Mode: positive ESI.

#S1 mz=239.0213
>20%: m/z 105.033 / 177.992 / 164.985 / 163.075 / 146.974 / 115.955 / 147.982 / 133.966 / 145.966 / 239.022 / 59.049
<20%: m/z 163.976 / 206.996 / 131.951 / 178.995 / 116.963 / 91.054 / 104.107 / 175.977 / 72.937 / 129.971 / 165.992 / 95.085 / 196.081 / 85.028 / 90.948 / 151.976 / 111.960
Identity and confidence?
Probably not a sample metabolite as such: iron adduct ion, FeC6H15O6+. Retention time: 1.4 min.

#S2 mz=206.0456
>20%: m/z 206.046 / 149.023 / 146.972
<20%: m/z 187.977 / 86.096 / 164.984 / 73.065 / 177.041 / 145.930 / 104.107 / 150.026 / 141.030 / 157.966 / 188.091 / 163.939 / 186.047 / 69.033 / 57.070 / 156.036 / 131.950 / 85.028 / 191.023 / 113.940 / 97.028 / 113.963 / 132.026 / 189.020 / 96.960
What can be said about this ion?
Neutral losses: C3H9N to 146.972. Fragments: 146.972 C2H4NaO4S+, 86.096 C5H12N+, 73.065 C4H9O+. Ion formula probably C5H13NNaO4S+. Retention time: 1.4 min.

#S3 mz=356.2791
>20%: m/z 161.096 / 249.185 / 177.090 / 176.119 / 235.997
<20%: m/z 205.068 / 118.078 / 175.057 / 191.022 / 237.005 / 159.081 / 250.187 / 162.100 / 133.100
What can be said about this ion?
[M+NH4]+ of C20H34O4; best candidate, uncertain: 1,4-bis(2-tert-butylperoxypropan-2-yl)benzene, CC(C)(C)OOC(C)(C)c1ccc(C(C)(C)OOC(C)(C)C)cc1. Retention time: 1.4 min.
Candidates for C20H34O4 [M+NH4]+, with the chance of each: 1,4-bis(2-tert-butylperoxypropan-2-yl)benzene, CC(C)(C)OOC(C)(C)c1ccc(C(C)(C)OOC(C)(C)C)cc1 0.55 | none of these 0.45

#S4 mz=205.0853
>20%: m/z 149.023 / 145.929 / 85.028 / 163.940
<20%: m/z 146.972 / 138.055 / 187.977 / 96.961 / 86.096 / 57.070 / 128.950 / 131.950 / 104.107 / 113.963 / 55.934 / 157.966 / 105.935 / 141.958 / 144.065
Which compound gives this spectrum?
Neutral losses: C4H8 to 149.023. Fragments with one fitting formula: 138.055 C7H8NO2+, 86.096 C5H12N+, 85.028 C4H5O2+, 57.070 C4H9+. Formula: undetermined. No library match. Retention time: 1.4 min.

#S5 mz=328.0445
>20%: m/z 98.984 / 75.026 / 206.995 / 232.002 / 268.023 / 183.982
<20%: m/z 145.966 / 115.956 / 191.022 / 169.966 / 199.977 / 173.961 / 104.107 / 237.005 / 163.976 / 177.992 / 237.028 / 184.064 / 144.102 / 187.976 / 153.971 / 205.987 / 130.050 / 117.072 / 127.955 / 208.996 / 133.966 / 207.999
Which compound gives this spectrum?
Neutral losses: C2H4O2 to 268.023. Fragments with one fitting formula: 144.102 C7H14NO2+, 130.050 C5H8NO3+, 104.107 C5H14NO+. Formula: undetermined. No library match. Retention time: 1.5 min.

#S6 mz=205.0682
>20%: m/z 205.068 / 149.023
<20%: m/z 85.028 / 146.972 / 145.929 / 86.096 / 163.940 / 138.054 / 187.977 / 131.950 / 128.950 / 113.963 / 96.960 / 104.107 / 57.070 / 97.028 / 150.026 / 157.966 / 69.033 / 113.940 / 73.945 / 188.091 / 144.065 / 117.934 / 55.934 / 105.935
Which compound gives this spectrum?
Formula: undetermined. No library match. Retention time: 1.4 min.

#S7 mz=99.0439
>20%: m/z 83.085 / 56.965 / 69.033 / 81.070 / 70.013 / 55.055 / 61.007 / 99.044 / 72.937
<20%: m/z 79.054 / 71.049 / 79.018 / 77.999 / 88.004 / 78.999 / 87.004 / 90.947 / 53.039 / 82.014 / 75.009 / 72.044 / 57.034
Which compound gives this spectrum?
Neutral losses: CO to 71.049, CH2O to 69.033, CO2 to 55.055. Ion formula probably C5H7O2+. Possibly formed in the source. Much of the strong signal is not assigned to this ion. Retention time: 1.4 min.

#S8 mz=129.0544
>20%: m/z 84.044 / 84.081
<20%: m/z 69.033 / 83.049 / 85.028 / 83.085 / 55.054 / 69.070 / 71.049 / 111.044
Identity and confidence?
Neutral losses: C2H4O2 to 69.033. Fragments with one fitting formula: 85.028 C4H5O2+, 84.044 C4H6NO+, 83.049 C5H7O+, 69.070 C5H9+, 69.033 C4H5O+, 55.054 C4H7+. Formula: undetermined. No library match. Retention time: 1.4 min.

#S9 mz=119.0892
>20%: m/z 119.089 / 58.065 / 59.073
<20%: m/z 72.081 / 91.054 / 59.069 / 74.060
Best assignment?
Formula: undetermined. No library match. Retention time: 1.4 min.

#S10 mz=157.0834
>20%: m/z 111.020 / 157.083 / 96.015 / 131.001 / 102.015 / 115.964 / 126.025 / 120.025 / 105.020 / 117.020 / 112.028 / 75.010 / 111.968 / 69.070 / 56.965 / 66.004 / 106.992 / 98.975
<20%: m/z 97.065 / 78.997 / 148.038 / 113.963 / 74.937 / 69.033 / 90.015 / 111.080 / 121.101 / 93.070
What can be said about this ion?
Ion formula probably C6H14NaO3+. A better scan would help confirm this. Much of the strong signal is not assigned to this ion. Retention time: 1.4 min.

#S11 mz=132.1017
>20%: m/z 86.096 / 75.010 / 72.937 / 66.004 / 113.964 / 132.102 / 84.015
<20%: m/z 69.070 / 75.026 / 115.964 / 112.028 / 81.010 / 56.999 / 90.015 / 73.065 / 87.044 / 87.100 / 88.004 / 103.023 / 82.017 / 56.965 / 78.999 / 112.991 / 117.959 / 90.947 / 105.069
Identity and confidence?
Neutral losses: CH2O2 to 86.096. Ion formula C6H14NO2+; adduct and structure open. A better scan would help confirm this. Much of the strong signal is not assigned to this ion. Retention time: 1.5 min.

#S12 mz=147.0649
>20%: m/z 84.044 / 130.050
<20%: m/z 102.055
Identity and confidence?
Ion formula probably C6H11O4+. A better scan would help confirm this. Much of the strong signal is not assigned to this ion. Retention time: 1.4 min.

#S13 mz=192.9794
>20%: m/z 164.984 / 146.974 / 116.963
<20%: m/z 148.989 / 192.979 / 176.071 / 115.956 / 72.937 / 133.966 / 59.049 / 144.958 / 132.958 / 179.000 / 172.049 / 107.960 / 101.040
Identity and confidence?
Reads as inorganic or metal-containing ion. Retention time: 1.4 min.

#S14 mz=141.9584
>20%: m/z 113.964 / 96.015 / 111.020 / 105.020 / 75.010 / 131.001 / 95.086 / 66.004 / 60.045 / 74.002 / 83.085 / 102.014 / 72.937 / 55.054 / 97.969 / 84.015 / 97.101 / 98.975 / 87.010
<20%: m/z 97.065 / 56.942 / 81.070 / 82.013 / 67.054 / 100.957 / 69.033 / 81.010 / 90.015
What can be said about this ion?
Probably not a sample metabolite as such: iron adduct ion, FeC3H4NO2+. A better scan would help confirm this. Retention time: 1.4 min.

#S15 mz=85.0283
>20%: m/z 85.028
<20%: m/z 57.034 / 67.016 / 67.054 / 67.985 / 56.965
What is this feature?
Neutral losses: H2O to 67.016, CO to 57.034. Ion formula C4H5O2+; adduct and structure open. Possibly formed in the source. Retention time: 1.4 min.

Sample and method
Listed for the study as a whole: Aspergillaceae sp., Meruliaceae sp.
Acquired on: Q Exactive Plus
Sample: extract: ethanol swab extract; material: surface swab of wetted wood coupon (microbial growth); method: reverse phase LC-MS/MS, Q Exactive Plus
Data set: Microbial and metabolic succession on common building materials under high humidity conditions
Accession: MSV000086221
